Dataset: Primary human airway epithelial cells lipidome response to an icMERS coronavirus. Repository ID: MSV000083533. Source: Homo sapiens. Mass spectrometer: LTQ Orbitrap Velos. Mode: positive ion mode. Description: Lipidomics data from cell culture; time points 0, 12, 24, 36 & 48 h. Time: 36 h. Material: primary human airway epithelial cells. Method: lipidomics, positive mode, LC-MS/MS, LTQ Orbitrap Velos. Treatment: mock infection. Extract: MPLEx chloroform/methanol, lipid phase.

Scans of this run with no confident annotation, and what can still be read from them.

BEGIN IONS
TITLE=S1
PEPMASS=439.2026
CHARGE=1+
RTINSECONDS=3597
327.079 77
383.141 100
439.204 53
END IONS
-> Precursor loses C4H8 to 383.141. Ion C26H32O4P+, likely [M+H]+ of C26H31O4P; structure open.
Possible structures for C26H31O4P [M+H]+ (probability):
- bis(4-tert-butylphenyl) phenyl phosphate, CC(C)(C)c1ccc(OP(=O)(Oc2ccccc2)Oc2ccc(C(C)(C)C)cc2)cc1: 30%
- bis(2-tert-butylphenyl) phenyl phosphate, CC(C)(C)c1ccccc1OP(=O)(Oc1ccccc1)Oc1ccccc1C(C)(C)C: 12%
- (2,4-ditert-butylphenyl) diphenyl phosphate, CC(C)(C)c1ccc(OP(=O)(Oc2ccccc2)Oc2ccccc2)c(C(C)(C)C)c1: 3%
- not listed: 55%

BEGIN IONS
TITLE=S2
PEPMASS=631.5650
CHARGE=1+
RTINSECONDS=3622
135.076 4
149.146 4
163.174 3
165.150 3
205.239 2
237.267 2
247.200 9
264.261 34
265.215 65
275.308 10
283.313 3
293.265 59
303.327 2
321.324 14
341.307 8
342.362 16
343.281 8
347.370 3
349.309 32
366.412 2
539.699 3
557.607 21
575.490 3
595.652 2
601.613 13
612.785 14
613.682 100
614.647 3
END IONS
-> Composition C41H75O4+; not identified further. This scan alone may not settle the call.

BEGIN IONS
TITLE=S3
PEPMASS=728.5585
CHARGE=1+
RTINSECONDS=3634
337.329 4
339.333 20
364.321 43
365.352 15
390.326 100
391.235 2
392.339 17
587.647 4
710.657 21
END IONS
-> Ion C41H79NO7P+, likely [M+H]+ of C41H78NO7P; structure open. Class: Glycerophospholipids. This scan alone may not settle the call.

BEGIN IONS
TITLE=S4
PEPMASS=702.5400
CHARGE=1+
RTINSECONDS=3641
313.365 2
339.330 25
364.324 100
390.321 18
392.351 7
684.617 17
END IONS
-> Composition C39H77NO7P+; not identified further. This scan alone may not settle the call.

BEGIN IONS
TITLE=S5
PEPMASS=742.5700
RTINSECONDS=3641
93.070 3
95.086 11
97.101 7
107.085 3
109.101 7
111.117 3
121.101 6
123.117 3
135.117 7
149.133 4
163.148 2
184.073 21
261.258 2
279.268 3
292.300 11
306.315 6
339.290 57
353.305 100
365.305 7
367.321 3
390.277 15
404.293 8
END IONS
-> Tentative composition C42H81NO7P+.

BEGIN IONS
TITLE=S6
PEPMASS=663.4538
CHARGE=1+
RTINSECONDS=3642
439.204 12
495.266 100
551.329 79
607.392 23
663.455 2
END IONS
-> Precursor loses C4H8 to 607.392. [M+H]+ of C42H63O4P, probably Tris(2,4-di-tert-butylphenyl)phosphate, CC(C)(C)c1ccc(OP(=O)(Oc2ccc(C(C)(C)C)cc2C(C)(C)C)Oc2ccc(C(C)(C)C)cc2C(C)(C)C)c(C(C)(C)C)c1. Class: Organic phosphoric acids and derivatives.
Possible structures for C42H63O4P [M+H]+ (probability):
- Tris(2,4-di-tert-butylphenyl)phosphate, CC(C)(C)c1ccc(OP(=O)(Oc2ccc(C(C)(C)C)cc2C(C)(C)C)Oc2ccc(C(C)(C)C)cc2C(C)(C)C)c(C(C)(C)C)c1: 80%
- tris(3,5-ditert-butylphenyl) phosphate, CC(C)(C)c1cc(OP(=O)(Oc2cc(C(C)(C)C)cc(C(C)(C)C)c2)Oc2cc(C(C)(C)C)cc(C(C)(C)C)c2)cc(C(C)(C)C)c1: 4%
- not listed: 16%

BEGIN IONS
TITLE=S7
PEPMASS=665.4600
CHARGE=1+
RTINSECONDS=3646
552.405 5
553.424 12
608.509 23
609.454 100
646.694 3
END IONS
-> Tentative composition C42H64O4P+. The selected precursor is its M+2 isotope peak.

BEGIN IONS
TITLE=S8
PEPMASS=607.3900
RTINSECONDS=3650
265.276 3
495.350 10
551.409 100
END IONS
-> Tentative composition C38H56O4P+. This scan alone may not settle the call.

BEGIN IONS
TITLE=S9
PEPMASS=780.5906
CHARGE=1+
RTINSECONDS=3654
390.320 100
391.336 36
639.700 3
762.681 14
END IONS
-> Tentative composition C45H83NO7P+.

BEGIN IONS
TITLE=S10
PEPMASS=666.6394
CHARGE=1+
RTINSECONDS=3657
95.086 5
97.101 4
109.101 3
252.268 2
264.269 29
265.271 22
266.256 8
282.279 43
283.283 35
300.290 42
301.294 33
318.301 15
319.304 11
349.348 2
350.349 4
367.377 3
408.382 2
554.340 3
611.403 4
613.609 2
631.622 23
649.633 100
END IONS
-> Assigned ions: 318.301 C18H40NO3+, 300.290 C18H38NO2+, 282.279 C18H36NO+, 264.269 C18H34N+, 97.101 C7H13+, 95.086 C7H11+. Composition C42H84NO4+; not identified further.

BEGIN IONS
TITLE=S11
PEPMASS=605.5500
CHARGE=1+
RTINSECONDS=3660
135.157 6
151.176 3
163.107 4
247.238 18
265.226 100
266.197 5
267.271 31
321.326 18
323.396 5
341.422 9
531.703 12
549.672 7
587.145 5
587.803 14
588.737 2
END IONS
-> Tentative composition C39H73O4+.

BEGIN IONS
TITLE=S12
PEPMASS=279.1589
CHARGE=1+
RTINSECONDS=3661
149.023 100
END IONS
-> Ion C16H23O4+, likely [M+H]+ of C16H22O4; structure open. Class: Benzene and substituted derivatives.
Possible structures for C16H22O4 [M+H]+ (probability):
- Dibutyl phthalate, CCCCOC(=O)c1ccccc1C(=O)OCCCC: 30%
- Diisobutyl phthalate, CC(C)COC(=O)c1ccccc1C(=O)OCC(C)C: 7%
- MEHP, CCCCC(CC)COC(=O)c1ccccc1C(=O)O: 5%
- not listed: 58%

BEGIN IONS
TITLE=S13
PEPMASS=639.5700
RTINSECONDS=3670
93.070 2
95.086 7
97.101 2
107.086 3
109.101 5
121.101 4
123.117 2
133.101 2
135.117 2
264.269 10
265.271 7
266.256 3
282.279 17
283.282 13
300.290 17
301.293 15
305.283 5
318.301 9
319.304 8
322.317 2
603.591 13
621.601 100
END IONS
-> By mass alone: 109.101 C8H13+, 95.086 C7H11+.

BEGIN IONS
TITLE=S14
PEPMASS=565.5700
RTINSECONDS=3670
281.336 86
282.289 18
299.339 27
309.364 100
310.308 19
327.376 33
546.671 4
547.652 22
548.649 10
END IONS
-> Composition C36H73N2O2+; not identified further. This scan alone may not settle the call. Much of the strong signal is not assigned to this ion.

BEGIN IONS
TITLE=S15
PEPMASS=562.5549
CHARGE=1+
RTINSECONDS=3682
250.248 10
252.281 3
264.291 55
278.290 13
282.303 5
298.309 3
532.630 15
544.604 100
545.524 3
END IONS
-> Composition C37H72NO2+; not identified further. This scan alone may not settle the call. Much of the strong signal is not assigned to this ion.

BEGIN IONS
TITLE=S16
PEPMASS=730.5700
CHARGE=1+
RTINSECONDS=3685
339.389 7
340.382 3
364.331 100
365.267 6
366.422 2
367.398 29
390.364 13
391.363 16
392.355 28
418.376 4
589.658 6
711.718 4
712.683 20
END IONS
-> Composition C41H81NO7P+; not identified further. This scan alone may not settle the call.
